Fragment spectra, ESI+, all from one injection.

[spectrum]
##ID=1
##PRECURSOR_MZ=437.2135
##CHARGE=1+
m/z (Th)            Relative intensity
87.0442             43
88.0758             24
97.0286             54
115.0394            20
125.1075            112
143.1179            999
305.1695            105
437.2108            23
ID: Small ions: 143.1179 C7H15N2O+, 125.1075 C7H13N2+, 97.0286 C5H5O2+. Formula: undetermined. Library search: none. It comes off at 41 s.

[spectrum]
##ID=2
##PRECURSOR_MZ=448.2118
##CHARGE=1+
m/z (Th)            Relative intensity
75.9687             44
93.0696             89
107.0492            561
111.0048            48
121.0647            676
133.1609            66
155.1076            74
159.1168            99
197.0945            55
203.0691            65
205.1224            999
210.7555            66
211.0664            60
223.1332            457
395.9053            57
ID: Small ions: 159.1168 C12H15+, 121.0647 C8H9O+, 107.0492 C7H7O+, 93.0696 C7H9+. Formula candidates: C19H34N3O7S+ (score 0.32, explains 76%). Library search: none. It comes off at 91 s.

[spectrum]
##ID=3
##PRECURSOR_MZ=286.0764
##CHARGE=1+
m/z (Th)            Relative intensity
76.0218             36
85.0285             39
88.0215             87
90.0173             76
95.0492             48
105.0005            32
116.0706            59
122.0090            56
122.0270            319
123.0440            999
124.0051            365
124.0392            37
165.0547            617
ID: Formula: undetermined. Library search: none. It comes off at 37 s.

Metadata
Sample origin: Cucumis melo
MS platform: q-exactive
Study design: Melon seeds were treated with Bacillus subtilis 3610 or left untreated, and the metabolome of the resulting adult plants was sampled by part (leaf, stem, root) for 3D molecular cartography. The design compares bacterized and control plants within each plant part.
Material: stem
Treatment: untreated seeds (control)
Time: 45 days plant
Study: Bacterized plants 2 - control and 3610
